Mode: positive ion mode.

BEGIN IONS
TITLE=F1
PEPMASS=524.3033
107.0863 5 C8H11+
143.0632 5
147.1170 17 C11H15+
154.0508 5
160.1197 7
167.1432 7 C11H19O+
170.1147 6
177.1101 6
190.0486 5 C10H8NO3+
197.1317 10 C15H17+
204.1453 5
227.2005 7 C14H27O2+
229.1627 6 C13H25OS+
253.1880 7
270.2131 6
284.8202 8
295.2117 8 C14H31O6+
307.2449 6 C20H35S+
311.1971 6
325.2512 34 C23H33O+
326.2580 20 C23H34O+•
353.2365 7 C17H37O5S+
354.2520 18
368.1023 5
371.2575 59 C24H35O3+
372.2574 15 C20H38NO3S+
400.0360 5
442.2784 5 C27H40NO2S+ loss of CH6O4
443.1780 9
480.1428 7
482.0034 8
497.2752 9
506.2891 18
507.2898 5
519.2088 6
524.3030 100 precursor
END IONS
Best ion formula, uncertain: C28H46NO6S+. Retention time: 319 s.

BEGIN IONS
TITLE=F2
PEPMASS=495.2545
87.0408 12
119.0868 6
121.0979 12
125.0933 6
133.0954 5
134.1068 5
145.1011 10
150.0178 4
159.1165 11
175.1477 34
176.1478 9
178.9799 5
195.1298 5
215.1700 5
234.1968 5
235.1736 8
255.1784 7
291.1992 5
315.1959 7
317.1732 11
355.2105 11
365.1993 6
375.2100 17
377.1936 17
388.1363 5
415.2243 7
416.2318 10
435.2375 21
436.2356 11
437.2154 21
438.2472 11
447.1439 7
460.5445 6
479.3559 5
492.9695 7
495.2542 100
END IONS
Best ion formula, uncertain: C24H40NaO9+. A better scan would help confirm this. Retention time: 319 s.

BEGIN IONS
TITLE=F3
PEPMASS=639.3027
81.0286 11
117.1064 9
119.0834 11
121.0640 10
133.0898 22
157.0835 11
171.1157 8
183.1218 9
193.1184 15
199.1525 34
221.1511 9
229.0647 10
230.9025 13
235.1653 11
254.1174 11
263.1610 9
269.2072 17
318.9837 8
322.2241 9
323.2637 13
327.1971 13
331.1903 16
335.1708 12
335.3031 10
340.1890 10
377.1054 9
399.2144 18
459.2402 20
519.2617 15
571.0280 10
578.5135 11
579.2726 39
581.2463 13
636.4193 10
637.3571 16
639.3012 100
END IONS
Best ion formula, uncertain: C30H48NaO13+. A better scan would help confirm this. Retention time: 319 s.

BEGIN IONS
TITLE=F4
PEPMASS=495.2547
81.0688 4 C6H9+
95.0825 5
113.0749 4
119.0462 4 C6H8NaO+
119.0849 5 C9H11+
132.9759 4 C3HO6+
133.1054 8
153.1272 4 C10H17O+
164.1546 3
165.0936 5
175.1470 11 C13H19+
235.1681 11 C15H23O2+
255.1641 4
295.1905 8 C17H27O4+
315.1953 8
316.1952 5
317.1712 5 C17H26NaO4+
320.9690 3
323.8561 5
375.2135 7
376.2167 8
377.1927 7 C19H30NaO6+
405.1638 3
415.2383 3
416.2324 8
416.2775 4
428.1458 3
430.0733 4
435.2328 31 C22H36NaO7+ loss of C2H4O2
436.2584 3
437.0887 5
437.2183 13
437.2912 4
438.2239 5
493.2463 4
495.2572 100 precursor
END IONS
Best ion formula, uncertain: C24H40NaO9+. A better scan would help confirm this. Retention time: 319 s.

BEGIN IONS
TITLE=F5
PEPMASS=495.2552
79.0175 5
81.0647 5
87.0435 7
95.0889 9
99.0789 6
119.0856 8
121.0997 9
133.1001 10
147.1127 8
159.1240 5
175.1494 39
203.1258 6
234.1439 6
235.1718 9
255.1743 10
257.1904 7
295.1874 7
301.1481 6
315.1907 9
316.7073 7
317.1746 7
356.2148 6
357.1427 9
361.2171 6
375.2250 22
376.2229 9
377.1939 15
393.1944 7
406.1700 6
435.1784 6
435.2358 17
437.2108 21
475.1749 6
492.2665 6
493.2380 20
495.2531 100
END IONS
Best ion formula, uncertain: C24H40NaO9+. A better scan would help confirm this. Retention time: 320 s.

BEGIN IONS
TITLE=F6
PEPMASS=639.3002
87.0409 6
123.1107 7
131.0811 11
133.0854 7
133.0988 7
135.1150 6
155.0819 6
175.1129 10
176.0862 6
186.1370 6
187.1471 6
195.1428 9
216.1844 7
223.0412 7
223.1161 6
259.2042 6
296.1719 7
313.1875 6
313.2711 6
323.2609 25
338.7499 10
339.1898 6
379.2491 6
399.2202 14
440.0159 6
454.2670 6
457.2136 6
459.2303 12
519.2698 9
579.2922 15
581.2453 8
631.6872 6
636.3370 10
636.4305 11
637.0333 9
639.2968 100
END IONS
Best ion formula, uncertain: C30H48NaO13+. A better scan would help confirm this. Retention time: 320 s.

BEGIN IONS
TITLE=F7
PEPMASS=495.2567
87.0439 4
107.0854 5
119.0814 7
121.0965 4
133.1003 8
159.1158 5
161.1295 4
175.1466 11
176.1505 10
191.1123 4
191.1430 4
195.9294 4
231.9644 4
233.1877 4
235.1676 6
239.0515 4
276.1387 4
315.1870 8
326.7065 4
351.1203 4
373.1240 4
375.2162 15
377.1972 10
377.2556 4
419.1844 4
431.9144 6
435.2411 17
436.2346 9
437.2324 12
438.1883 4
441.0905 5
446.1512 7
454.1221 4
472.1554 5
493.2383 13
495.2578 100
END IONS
Best ion formula, uncertain: C24H40NaO9+. Retention time: 321 s.

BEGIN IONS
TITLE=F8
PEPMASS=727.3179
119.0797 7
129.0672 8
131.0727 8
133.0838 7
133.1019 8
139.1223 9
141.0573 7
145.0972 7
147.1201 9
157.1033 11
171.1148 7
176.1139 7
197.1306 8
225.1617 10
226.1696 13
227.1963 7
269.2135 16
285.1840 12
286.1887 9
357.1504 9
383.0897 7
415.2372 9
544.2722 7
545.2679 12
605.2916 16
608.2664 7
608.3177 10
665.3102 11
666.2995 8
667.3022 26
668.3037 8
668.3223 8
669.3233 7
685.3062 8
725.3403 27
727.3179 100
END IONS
Best ion formula, uncertain: C33H52NaO16+. A better scan would help confirm this. Retention time: 323 s.

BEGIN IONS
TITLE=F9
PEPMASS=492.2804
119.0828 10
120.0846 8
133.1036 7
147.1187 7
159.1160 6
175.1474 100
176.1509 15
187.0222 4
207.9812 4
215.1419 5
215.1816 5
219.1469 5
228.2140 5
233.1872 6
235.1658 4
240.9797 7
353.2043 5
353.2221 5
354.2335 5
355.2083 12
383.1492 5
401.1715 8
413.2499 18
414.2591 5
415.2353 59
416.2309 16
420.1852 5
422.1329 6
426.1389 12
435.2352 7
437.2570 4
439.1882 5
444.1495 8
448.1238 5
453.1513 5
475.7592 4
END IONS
Composition C23H42NO10+; not identified further. A better scan would help confirm this. Retention time: 324 s.

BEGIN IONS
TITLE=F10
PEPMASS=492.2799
95.0853 6 C7H11+
105.0679 9
119.0851 21 C9H11+
120.0847 5
133.1022 7
147.1179 5
159.1170 6 C12H15+
161.0664 4
173.1406 4
175.1476 100 C13H19+
176.1494 19
193.1566 5
213.0166 4
233.1864 4
235.1681 7 C15H23O2+
315.1940 5 C20H27O3+
353.2230 5
353.2500 4
355.2124 14 C19H31O6+
377.1941 6 C21H29O6+
383.1570 5
387.1474 4
403.1643 5
415.2324 47 C21H35O8+ loss of C2H7NO2
416.2359 6
419.1346 4
419.1885 6 C19H31O10+ loss of C4H11N
421.1335 4
421.1789 7
423.1681 5
426.1505 9
435.2307 10
437.1833 4
444.1486 12
448.1391 5
451.1478 5
END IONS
Likely formula C23H38O10 ([M+NH4]+, ion C23H42NO10+). Class: Carboxylic acids and derivatives. Retention time: 325 s.
Candidates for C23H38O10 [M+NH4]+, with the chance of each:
  (4,6,7,9-tetraacetyloxy-5-propyldecan-2-yl) acetate, CCCC(C(CC(C)OC(C)=O)OC(C)=O)C(OC(C)=O)C(CC(C)OC(C)=O)OC(C)=O: 0.09
  CCCC(CC(CC(CC(CC(C)OC(C)=O)OC(C)=O)OC(C)=O)OC(C)=O)OC(C)=O (in silico): 0.05
  other: 0.86

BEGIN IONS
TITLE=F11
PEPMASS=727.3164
89.0534 9
95.0824 10
117.0683 13
129.0757 9
138.1400 9
199.1300 9 C9H20NaO3+
211.1482 10 C16H19+
225.1630 45 C17H21+
226.1782 11
242.0701 10
270.1404 8 C21H18+•
283.1667 8 C17H24NaO2+
285.1832 8
313.1441 9 C19H21O4+
367.1861 9 C21H28NaO4+
385.2809 10
405.1623 11
425.2311 12 C24H34NaO5+
432.9420 8
485.2475 12 C26H38NaO7+
487.2653 8
545.2786 12 C23H45O14+
605.3008 9 C25H49O16+
607.2721 21
648.3395 12
652.4017 9
665.3106 19 C32H50NaO13+ loss of CH2O3
666.3185 12 C32H51NaO13+•
667.2930 26 C31H48NaO14+ loss of C2H4O2
668.2920 9
670.3177 8
689.1275 12
703.2930 9
725.3285 63
725.5204 10
727.3132 100 precursor
END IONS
Best ion formula, uncertain: C33H52NaO16+. A better scan would help confirm this. Retention time: 325 s.

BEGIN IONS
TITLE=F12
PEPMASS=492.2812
95.0847 7 C7H11+
107.0860 4
119.0834 11
133.0982 7
146.1080 5
147.1178 12
175.1485 100 C13H19+
176.1325 5
176.1517 8
193.1600 4
199.0023 5
260.9930 4
263.1387 4
293.2152 7
321.1316 5
327.0413 4
353.2386 6
383.0789 4
384.1616 6
401.1693 6
402.1852 4
406.1394 6
413.2547 10 C22H37O7+ loss of CH5NO3
415.2335 37 C21H35O8+ loss of C2H7NO2
416.2380 9
419.1885 4
420.1832 5 C18H30NO10+ loss of C5H12
421.1426 4
421.1795 4
422.1913 5
423.1992 5
426.1327 7
435.2364 4
438.1901 6
446.1466 8
447.1456 5
END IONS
Likely formula C23H38O10 ([M+NH4]+, ion C23H42NO10+). A better scan would help confirm this. Retention time: 325 s.

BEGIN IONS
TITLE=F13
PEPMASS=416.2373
79.0530 3
95.0798 3
97.0661 3
97.0989 3
106.0699 4
107.0839 5
113.0573 4
117.0701 4 C9H9+
119.0842 15
123.1186 3
131.0876 4
133.0623 4
133.0962 5 C5H13N2O2+
147.1146 7
175.1476 100 C13H19+
176.1540 19
177.8295 3
193.1588 3
195.1726 3
203.1780 4 C15H23+
206.2006 5
269.2098 3
271.1454 5 C13H23N2O2S+
274.2320 5
296.1982 3
297.2009 6
323.1569 4
332.1718 5
354.1594 3
355.2120 3
357.1539 4
393.9205 3
397.1479 3
401.6786 4
413.1446 3
414.1891 3
END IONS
Best ion formula, uncertain: C23H34N3O2S+. A better scan would help confirm this. Retention time: 326 s.
Candidates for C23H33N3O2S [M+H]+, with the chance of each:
  Cc1cc(C(C)(C)C)cc(C)c1CN1CCN(c2ccc(S(N)(=O)=O)cc2)CC1: 0.10
  other: 0.90

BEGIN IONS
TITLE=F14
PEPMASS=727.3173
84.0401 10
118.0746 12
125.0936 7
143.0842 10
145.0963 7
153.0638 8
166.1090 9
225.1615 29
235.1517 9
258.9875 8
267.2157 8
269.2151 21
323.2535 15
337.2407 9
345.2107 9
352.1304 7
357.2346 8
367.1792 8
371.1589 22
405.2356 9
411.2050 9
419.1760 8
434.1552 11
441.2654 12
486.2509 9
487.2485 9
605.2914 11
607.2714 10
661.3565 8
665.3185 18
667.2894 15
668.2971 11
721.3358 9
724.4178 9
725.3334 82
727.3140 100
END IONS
Best ion formula, uncertain: C33H52NaO16+. A better scan would help confirm this. Retention time: 326 s.

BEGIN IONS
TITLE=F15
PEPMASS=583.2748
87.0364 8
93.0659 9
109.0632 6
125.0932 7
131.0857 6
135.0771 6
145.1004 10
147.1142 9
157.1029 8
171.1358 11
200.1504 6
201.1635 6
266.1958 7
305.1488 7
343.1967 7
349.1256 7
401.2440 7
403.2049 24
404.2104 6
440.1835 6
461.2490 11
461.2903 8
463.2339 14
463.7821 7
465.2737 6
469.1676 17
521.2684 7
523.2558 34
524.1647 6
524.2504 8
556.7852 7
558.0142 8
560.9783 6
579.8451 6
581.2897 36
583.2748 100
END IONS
Best ion formula, uncertain: C27H44NaO12+. A better scan would help confirm this. Retention time: 326 s.

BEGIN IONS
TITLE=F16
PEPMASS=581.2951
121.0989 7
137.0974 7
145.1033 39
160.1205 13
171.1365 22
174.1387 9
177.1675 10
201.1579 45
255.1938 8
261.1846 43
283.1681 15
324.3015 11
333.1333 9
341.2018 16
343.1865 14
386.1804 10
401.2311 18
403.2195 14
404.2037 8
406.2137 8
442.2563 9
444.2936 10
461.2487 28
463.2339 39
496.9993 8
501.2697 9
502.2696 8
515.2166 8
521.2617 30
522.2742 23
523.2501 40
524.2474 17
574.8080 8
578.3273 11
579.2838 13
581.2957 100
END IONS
Best ion formula, uncertain: C30H45O11+. A better scan would help confirm this. Retention time: 328 s.

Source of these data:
Source: Homo sapiens
MS platform: maXis impact HD
Material: stool (fecal swab)
Extract: 90% ethanol-water
Method: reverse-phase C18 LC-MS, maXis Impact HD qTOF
Project: American Gut Phase 1 - Metabolomics
Keywords: human, stool, fecal, metabolome
Repository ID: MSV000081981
